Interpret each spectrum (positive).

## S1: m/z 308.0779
strong (>30%): 308.078 [precursor]
medium (5-30%): 150.092 [C9H12NO+] 186.989 [C7H7O2S2+] 275.044 [C14H13NOS2+•] 293.055 [C14H15NO2S2+•]
weak (<5%): 107.073 [C7H9N+•] 120.081 [C8H10N+] 147.105 [C10H13N+•] 152.053 [C8H10NS+] 247.049 [C13H13NS2+•] 250.036 [C12H12NOS2+] 260.074 292.046 294.058
Tentative composition C15H18NO2S2+. Estimated probability 0.69. Elutes at 847 s.

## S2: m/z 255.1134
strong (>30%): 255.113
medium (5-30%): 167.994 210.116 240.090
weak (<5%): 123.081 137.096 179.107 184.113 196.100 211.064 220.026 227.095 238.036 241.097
The ion is C15H15N2O2+. A better scan would help confirm this. Elutes at 848 s.

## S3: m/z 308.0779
strong (>30%): 308.078 [precursor]
medium (5-30%): 150.092 [C9H12NO+] 275.043 293.054 [C14H15NO2S2+•]
weak (<5%): 107.074 [C7H9N+•] 120.081 [C8H10N+] 147.105 [C10H13N+•] 152.054 [C8H10NS+] 186.989 [C7H7O2S2+] 247.049 [C13H13NS2+•] 250.036 [C12H12NOS2+] 260.075 [C14H14NO2S+] 292.047 [C14H14NO2S2+] 294.058
Tentative composition C15H18NO2S2+. Estimated probability 0.69. Elutes at 848 s.

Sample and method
Method: hydroxyl derivatization
Run type: blank
Dataset: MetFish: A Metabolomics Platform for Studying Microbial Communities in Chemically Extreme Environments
